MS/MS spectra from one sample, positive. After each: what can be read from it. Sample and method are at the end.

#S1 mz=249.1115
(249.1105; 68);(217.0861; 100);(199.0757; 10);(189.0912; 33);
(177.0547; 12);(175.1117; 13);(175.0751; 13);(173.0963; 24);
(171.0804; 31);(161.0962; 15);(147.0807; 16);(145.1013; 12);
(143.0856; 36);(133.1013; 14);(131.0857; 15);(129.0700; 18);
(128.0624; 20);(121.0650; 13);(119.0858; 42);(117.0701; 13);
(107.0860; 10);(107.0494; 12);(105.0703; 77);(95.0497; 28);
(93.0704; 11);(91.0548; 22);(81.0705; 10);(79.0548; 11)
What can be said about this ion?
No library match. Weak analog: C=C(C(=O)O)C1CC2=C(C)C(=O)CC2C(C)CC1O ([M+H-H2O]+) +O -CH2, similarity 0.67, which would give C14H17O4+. Tentative formulas, best first: C14H17O4+ (score 0.52, explains 100%). Assuming C14H17O4+: fragments: 217.0861 C13H13O3+, 199.0757 C13H11O2+, 189.0912 C12H13O2+, 177.0547 C10H9O3+, 175.1117 C12H15O+, 175.0751 C11H11O2+, 173.0963 C12H13O+, 171.0804 C12H11O+, 161.0962 C11H13O+, 147.0807 C10H11O+, 145.1013 C11H13+, 143.0856 C11H11+, 133.1013 C10H13+, 131.0857 C10H11+, 129.0700 C10H9+, 121.0650 C8H9O+, 119.0858 C9H11+, 117.0701 C9H9+, 107.0860 C8H11+, 107.0494 C7H7O+, 105.0703 C8H9+, 95.0497 C6H7O+, 93.0704 C7H9+, 91.0548 C7H7+, 81.0705 C6H9+, 79.0548 C6H7+. Losses from the precursor: CH4O to 217.0861, C2H4O2 to 189.0912, C2H2O3 to 175.1117, C5H8O4 to 117.0701. Observed at 658 s.

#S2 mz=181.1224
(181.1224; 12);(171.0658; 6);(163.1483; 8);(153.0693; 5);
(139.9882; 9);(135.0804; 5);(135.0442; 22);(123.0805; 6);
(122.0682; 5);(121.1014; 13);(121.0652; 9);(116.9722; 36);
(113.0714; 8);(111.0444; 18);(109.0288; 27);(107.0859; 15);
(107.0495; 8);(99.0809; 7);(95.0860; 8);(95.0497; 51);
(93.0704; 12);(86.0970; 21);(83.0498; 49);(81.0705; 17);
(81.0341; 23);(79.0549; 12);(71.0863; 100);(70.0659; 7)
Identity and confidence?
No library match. No formula scored well. Losses from the precursor: C2H4O2 to 121.1014. Fragments with one fitting formula: 135.0804 C9H11O+, 123.0805 C8H11O+, 121.1014 C9H13+, 121.0652 C8H9O+, 113.0714 C5H9N2O+, 111.0444 C6H7O2+, 109.0288 C6H5O2+, 107.0859 C8H11+, 107.0495 C7H7O+, 99.0809 C6H11O+, 95.0860 C7H11+, 95.0497 C6H7O+, 93.0704 C7H9+, 86.0970 C5H12N+, 83.0498 C5H7O+, 81.0705 C6H9+, 81.0341 C5H5O+, 79.0549 C6H7+, 71.0863 C5H11+. Possible markers: 86.0970 (leucine or isoleucine immonium). Observed at 693 s.

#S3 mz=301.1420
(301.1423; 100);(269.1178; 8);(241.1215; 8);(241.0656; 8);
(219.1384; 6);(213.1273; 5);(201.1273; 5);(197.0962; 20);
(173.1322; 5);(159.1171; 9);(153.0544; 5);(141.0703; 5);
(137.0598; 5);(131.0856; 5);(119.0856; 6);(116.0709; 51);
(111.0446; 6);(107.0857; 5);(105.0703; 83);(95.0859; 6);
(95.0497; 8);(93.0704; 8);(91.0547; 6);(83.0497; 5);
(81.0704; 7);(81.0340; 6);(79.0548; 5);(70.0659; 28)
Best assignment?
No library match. No formula scored well. Fragments with one fitting formula: 159.1171 C12H15+, 141.0703 C11H9+, 131.0856 C10H11+, 119.0856 C9H11+, 116.0709 C5H10NO2+, 111.0446 C6H7O2+, 107.0857 C8H11+, 105.0703 C8H9+, 95.0859 C7H11+, 95.0497 C6H7O+, 93.0704 C7H9+, 91.0547 C7H7+, 83.0497 C5H7O+, 81.0704 C6H9+, 81.0340 C5H5O+, 79.0548 C6H7+. Observed at 705 s.

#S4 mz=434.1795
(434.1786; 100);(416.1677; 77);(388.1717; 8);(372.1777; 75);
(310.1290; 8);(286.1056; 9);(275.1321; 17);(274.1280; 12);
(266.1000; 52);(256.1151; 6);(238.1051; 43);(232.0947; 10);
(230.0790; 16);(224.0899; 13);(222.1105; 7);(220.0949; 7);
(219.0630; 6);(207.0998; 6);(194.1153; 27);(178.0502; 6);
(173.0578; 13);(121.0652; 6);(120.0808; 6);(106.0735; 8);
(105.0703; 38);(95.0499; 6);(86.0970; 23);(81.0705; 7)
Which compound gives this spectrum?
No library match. Tentative formulas, best first: C20H29NNaO8+ (score 0.41, explains 85%). Fragments with one fitting formula: 121.0652 C8H9O+, 120.0808 C8H10N+, 105.0703 C8H9+, 95.0499 C6H7O+, 86.0970 C5H12N+, 81.0705 C6H9+. Possible markers: 86.0970 (leucine or isoleucine immonium). Observed at 674 s.

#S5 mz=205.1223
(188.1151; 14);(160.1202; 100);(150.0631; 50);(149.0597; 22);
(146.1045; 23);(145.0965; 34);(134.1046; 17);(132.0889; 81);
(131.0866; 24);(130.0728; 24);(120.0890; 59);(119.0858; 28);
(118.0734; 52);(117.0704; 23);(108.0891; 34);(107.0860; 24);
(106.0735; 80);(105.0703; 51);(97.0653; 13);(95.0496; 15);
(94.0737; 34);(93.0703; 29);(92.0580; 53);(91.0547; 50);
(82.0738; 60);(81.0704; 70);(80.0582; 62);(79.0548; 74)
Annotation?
Best ion formula, uncertain: C13H17O2+. Some main peaks are unassigned, so the spectrum may be mixed. Observed at 709 s.

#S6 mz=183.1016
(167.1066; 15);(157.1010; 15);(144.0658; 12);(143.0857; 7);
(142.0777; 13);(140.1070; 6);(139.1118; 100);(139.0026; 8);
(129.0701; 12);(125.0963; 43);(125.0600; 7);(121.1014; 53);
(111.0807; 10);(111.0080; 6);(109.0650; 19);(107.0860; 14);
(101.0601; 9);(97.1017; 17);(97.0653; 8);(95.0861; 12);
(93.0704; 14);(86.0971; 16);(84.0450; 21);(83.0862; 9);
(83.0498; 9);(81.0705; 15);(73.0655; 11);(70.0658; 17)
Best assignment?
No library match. No formula scored well. Losses from the precursor: CO2 to 139.1118, 3 H2O to 129.0701, C3H2O3 to 97.1017. Fragments with one fitting formula: 139.1118 C9H15O+, 125.0963 C8H13O+, 125.0600 C7H9O2+, 121.1014 C9H13+, 111.0807 C7H11O+, 111.0080 C5H3O3+, 109.0650 C7H9O+, 107.0860 C8H11+, 101.0601 C5H9O2+, 97.1017 C7H13+, 97.0653 C6H9O+, 95.0861 C7H11+, 93.0704 C7H9+, 83.0862 C6H11+, 83.0498 C5H7O+, 81.0705 C6H9+. Observed at 716 s.

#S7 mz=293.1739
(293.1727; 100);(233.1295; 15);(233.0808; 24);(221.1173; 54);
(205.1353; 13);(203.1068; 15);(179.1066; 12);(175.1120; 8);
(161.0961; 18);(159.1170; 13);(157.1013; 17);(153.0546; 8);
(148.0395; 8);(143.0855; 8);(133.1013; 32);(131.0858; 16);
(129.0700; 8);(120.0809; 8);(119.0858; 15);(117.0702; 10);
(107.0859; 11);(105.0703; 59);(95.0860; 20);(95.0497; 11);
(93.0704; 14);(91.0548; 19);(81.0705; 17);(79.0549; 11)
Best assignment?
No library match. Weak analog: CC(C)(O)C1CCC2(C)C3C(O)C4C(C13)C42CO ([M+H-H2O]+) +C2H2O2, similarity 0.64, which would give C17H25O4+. Tentative formulas, best first: C17H25O4+ (score 0.14, explains 86%). Fragments with one fitting formula: 159.1170 C12H15+, 157.1013 C12H13+, 153.0546 C8H9O3+, 143.0855 C11H11+, 133.1013 C10H13+, 131.0858 C10H11+, 129.0700 C10H9+, 120.0809 C8H10N+, 119.0858 C9H11+, 117.0702 C9H9+, 107.0859 C8H11+, 105.0703 C8H9+, 95.0860 C7H11+, 95.0497 C6H7O+, 93.0704 C7H9+, 91.0548 C7H7+, 81.0705 C6H9+, 79.0549 C6H7+. Possible markers: 91.0548 (benzyl or tropylium). Observed at 689 s.

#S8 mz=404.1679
(388.1693; 32);(375.1404; 7);(364.1739; 11);(344.1781; 20);
(326.1635; 28);(324.1569; 9) "C18H23NNaO3+ (CH4O4 lost)";(312.0953; 9);(282.0965; 7);
(249.0925; 7) "C17H13O2+ (C2H14NNaO5 lost)";(248.0893; 6) "C11H15NNaO4+ (C8H12O3 lost)";(235.0943; 11) "C11H16NaO4+ (C8H11NO3 lost)";(220.1331; 9) "C13H18NO2+ (C6H9NaO5 lost)";
(144.0811; 11) "C10H10N+";(138.0549; 7) "C7H8NO2+";(124.0396; 9) "C6H6NO2+";(123.0807; 7) "C8H11O+";
(121.0652; 8) "C8H9O+";(120.0812; 12) "C8H10N+";(111.0447; 9) "C6H7O2+";(106.0735; 7);
(105.0704; 100) "C8H9+";(101.0602; 8) "C5H9O2+";(95.0861; 7) "C7H11+";(95.0498; 9) "C6H7O+";
(91.0550; 8) "C7H7+";(86.0971; 14) "C5H12N+";(81.0705; 8) "C6H9+";(79.0548; 8) "C6H7+"
Which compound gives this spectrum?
Likely formula C19H27NO7 ([M+Na]+, ion C19H27NNaO7+). Another ion of the same compound would help confirm this. Confidence 0.77. Observed at 664 s.

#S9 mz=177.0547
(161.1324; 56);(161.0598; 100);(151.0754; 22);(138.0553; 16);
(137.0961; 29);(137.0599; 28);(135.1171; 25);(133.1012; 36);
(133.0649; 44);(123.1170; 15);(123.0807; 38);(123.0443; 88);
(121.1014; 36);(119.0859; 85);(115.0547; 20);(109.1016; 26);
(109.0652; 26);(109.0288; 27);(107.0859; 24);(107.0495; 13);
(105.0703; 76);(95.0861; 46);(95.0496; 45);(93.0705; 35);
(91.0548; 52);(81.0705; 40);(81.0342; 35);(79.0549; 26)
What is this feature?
Composition C10H9O3+; not identified further. Observed at 707 s.

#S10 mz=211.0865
(211.0866; 100) "C13H11N2O+ (precursor)";(193.0761; 16) "C13H9N2+ (H2O lost)";(185.0711; 2) "C11H9N2O+ (C2H2 lost)";(169.0760; 13) "C11H9N2+ (C2H2O lost)";
(167.0607; 1);(133.0649; 1) "C9H9O+ (C4H2N2 lost)";(86.0970; 1)
Identity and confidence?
Likely 1-acetyl beta carboline, CC(=O)c1nccc2c1[nH]c1ccccc12 (C13H10N2O, [M+H]+). Confidence 0.74. Observed at 653 s.
Possible structures for C13H10N2O [M+H]+ (probability): 1-acetyl beta carboline, CC(=O)c1nccc2c1[nH]c1ccccc12 (0.74) | 1-(9H-pyrido[3,4-b]indol-4-yl)ethanone, CC(=O)c1cncc2[nH]c3ccccc3c12 (0.05) | not listed (0.21)

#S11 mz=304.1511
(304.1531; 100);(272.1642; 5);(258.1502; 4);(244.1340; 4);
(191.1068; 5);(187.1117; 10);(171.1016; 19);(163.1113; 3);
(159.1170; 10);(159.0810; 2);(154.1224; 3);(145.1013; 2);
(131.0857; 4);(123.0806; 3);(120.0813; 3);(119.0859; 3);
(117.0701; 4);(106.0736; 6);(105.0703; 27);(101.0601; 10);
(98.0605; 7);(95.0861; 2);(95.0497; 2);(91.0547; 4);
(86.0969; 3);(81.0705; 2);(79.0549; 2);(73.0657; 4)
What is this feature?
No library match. No formula scored well. Fragments with one fitting formula: 171.1016 C9H15O3+, 159.1170 C12H15+, 145.1013 C11H13+, 131.0857 C10H11+, 123.0806 C8H11O+, 120.0813 C8H10N+, 119.0859 C9H11+, 117.0701 C9H9+, 105.0703 C8H9+, 101.0601 C5H9O2+, 98.0605 C5H8NO+, 95.0861 C7H11+, 95.0497 C6H7O+, 91.0547 C7H7+, 86.0969 C5H12N+, 81.0705 C6H9+, 79.0549 C6H7+. Possible markers: 91.0547 (benzyl or tropylium). Observed at 684 s.

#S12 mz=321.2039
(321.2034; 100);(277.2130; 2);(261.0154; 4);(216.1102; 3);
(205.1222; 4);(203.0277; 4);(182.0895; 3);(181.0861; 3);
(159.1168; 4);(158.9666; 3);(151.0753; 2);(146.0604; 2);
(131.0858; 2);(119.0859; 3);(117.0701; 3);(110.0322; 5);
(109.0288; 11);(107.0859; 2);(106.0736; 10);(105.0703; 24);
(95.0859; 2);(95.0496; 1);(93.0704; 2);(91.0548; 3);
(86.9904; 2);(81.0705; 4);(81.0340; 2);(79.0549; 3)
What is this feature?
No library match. No formula scored well. Fragments with one fitting formula: 119.0859 C9H11+, 117.0701 C9H9+, 109.0288 C6H5O2+, 107.0859 C8H11+, 105.0703 C8H9+, 95.0859 C7H11+, 95.0496 C6H7O+, 93.0704 C7H9+, 91.0548 C7H7+, 81.0705 C6H9+, 81.0340 C5H5O+, 79.0549 C6H7+. Observed at 683 s.

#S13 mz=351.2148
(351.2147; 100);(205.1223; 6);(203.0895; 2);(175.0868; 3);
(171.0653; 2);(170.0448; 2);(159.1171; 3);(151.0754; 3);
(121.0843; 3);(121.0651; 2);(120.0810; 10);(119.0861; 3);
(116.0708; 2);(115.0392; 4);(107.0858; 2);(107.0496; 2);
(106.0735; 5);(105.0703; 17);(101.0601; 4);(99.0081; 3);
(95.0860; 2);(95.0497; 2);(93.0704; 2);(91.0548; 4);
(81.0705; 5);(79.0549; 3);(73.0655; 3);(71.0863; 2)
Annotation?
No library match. No formula scored well. Fragments with one fitting formula: 159.1171 C12H15+, 121.0651 C8H9O+, 120.0810 C8H10N+, 119.0861 C9H11+, 116.0708 C5H10NO2+, 115.0392 C5H7O3+, 107.0858 C8H11+, 107.0496 C7H7O+, 105.0703 C8H9+, 101.0601 C5H9O2+, 99.0081 C4H3O3+, 95.0860 C7H11+, 95.0497 C6H7O+, 93.0704 C7H9+, 91.0548 C7H7+, 81.0705 C6H9+, 79.0549 C6H7+, 73.0655 C4H9O+, 71.0863 C5H11+. Possible markers: 120.0810 (phenylalanine immonium), 91.0548 (benzyl or tropylium). Observed at 676 s.

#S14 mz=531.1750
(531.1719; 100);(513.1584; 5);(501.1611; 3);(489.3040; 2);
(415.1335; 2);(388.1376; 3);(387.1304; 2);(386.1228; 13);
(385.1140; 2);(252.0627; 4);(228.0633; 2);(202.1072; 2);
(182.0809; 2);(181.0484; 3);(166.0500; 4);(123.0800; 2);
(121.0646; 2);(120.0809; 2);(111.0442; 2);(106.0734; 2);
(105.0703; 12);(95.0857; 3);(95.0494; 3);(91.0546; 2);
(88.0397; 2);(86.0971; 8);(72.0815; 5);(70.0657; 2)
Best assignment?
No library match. No formula scored well. Fragments with one fitting formula: 121.0646 C8H9O+, 120.0809 C8H10N+, 111.0442 C6H7O2+, 105.0703 C8H9+, 95.0857 C7H11+, 95.0494 C6H7O+, 91.0546 C7H7+, 88.0397 C3H6NO2+, 86.0971 C5H12N+, 72.0815 C4H10N+, 70.0657 C4H8N+. Possible markers: 120.0809 (phenylalanine immonium), 86.0971 (leucine or isoleucine immonium). Observed at 679 s.

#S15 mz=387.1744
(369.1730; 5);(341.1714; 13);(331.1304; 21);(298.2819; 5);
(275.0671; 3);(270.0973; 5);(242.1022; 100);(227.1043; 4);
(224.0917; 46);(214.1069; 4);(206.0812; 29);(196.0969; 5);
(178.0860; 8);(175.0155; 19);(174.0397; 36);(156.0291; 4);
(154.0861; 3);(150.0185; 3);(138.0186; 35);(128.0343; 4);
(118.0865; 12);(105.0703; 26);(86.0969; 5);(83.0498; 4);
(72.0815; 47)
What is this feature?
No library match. No formula scored well. Fragments with one fitting formula: 118.0865 C5H12NO2+, 105.0703 C8H9+, 86.0969 C5H12N+, 72.0815 C4H10N+. Observed at 668 s.

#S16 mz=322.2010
(296.1092; 17);(264.1713; 38);(247.0960; 20);(219.0664; 19);
(211.0938; 100);(192.0657; 17) "C10H10NO3+ (C8H18O lost)";(179.0820; 16);(152.0702; 32) "C8H10NO2+ (C10H18O2 lost)";
(149.0600; 22) "C9H9O2+ (C9H19NO2 lost)";(140.0374; 38);(129.0549; 31) "C6H9O3+ (C12H19NO lost)";(126.0549; 18) "C6H8NO2+ (C12H20O2 lost)";
(123.0809; 17) "C8H11O+ (C10H17NO3 lost)";(121.0649; 18) "C8H9O+";(120.0811; 22) "C8H10N+";(119.0860; 21) "C9H11+";
(115.0757; 92) "C6H11O2+";(111.0446; 27) "C6H7O2+";(110.0606; 23) "C6H8NO+";(105.0703; 98) "C8H9+";
(95.0860; 18) "C7H11+";(95.0497; 15) "C6H7O+";(95.0133; 65) "C5H3O2+";(93.0704; 20) "C7H9+";
(91.0548; 54) "C7H7+";(86.0971; 26) "C5H12N+";(81.0704; 19) "C6H9+";(79.0549; 19) "C6H7+"
Annotation?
Best ion formula, uncertain: C18H28NO4+. Confidence 0.63. Observed at 653 s.

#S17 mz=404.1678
(388.1747; 41);(360.1816; 13);(344.1833; 100);(272.1165; 16);
(271.1139; 12);(270.1109; 9) "C14H17NNaO3+ (C5H10O4 lost)";(242.1004; 16) "C9H17NNaO5+ (C10H10O2 lost)";(224.0894; 24) "C9H15NNaO4+ (C10H12O3 lost)";
(205.1232; 8) "C13H17O2+ (C6H10NNaO5 lost)";(199.0763; 8) "C13H11O2+";(189.0552; 15) "C11H9O3+";(175.0751; 15) "C11H11O2+";
(163.0758; 8) "C10H11O2+";(156.1382; 13) "C9H18NO+";(137.0597; 14) "C8H9O2+";(123.0810; 11) "C8H11O+";
(120.0814; 9) "C8H10N+";(111.0446; 8) "C6H7O2+";(105.0703; 89) "C8H9+";(95.0862; 14) "C7H11+";
(95.0499; 8) "C6H7O+";(93.0704; 7) "C7H9+";(91.0548; 9) "C7H7+";(88.0401; 7) "C3H6NO2+";
(86.0971; 32) "C5H12N+";(81.0704; 14) "C6H9+";(79.0549; 10) "C6H7+";(72.0815; 12) "C4H10N+"
What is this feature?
Best ion formula, uncertain: C19H27NNaO7+. Another ion of the same compound would help confirm this. Confidence 0.76. Observed at 712 s.

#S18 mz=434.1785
(434.1799; 100) "C20H29NNaO8+ (precursor)";(416.1678; 17) "C20H27NNaO7+ (H2O lost)";(402.1518; 2) "C19H25NNaO7+ (CH4O lost)";(388.1724; 6);
(372.2171; 2);(372.1791; 8) "C19H27NNaO5+ (CH2O3 lost)";(326.0920; 2);(286.1048; 3) "C14H17NNaO4+ (C6H12O4 lost)";
(261.1166; 4);(260.1133; 3) "C11H18NO6+ (C9H11NaO2 lost)";(251.0886; 3) "C11H16NaO5+ (C9H13NO3 lost)";(243.1053; 2);
(236.0892; 2) "C10H15NNaO4+ (C10H14O4 lost)";(224.0903; 2) "C9H15NNaO4+";(206.0425; 2) "C8H9NNaO4+";(192.0993; 2) "C9H15NNaO2+";
(174.0396; 2) "C6H8NO5+";(147.1214; 2);(146.1177; 4) "C7H16NO2+";(138.0529; 3) "C5H9NNaO2+";
(121.0648; 2) "C8H9O+";(120.0811; 3) "C8H10N+";(105.0703; 11) "C8H9+";(95.0857; 2) "C7H11+";
(95.0496; 2) "C6H7O+";(91.0548; 2) "C7H7+";(87.1003; 3);(86.0970; 13) "C5H12N+"
What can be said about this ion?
Likely formula C20H29NO8 ([M+Na]+, ion C20H29NNaO8+). Confidence 0.82. Observed at 648 s.

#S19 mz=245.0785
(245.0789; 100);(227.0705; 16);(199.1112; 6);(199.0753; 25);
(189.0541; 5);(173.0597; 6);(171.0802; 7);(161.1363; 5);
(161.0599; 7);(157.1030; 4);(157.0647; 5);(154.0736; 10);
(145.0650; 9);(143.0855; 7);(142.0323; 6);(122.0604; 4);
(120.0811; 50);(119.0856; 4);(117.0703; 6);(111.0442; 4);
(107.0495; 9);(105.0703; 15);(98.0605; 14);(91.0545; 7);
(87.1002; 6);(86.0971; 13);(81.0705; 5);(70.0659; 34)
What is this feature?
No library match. No formula scored well. Fragments with one fitting formula: 143.0855 C11H11+, 122.0604 C7H8NO+, 119.0856 C9H11+, 117.0703 C9H9+, 111.0442 C6H7O2+, 107.0495 C7H7O+, 105.0703 C8H9+, 98.0605 C5H8NO+, 91.0545 C7H7+, 86.0971 C5H12N+, 81.0705 C6H9+. Possible markers: 86.0971 (leucine or isoleucine immonium). Observed at 652 s.

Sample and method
Study organism: Streptomyces
MS platform: Q Exactive
Study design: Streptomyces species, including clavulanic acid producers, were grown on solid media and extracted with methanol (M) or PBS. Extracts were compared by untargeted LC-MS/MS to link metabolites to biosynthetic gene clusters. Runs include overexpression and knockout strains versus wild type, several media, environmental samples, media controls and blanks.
Genotype: wild type
Extract: methanol
Data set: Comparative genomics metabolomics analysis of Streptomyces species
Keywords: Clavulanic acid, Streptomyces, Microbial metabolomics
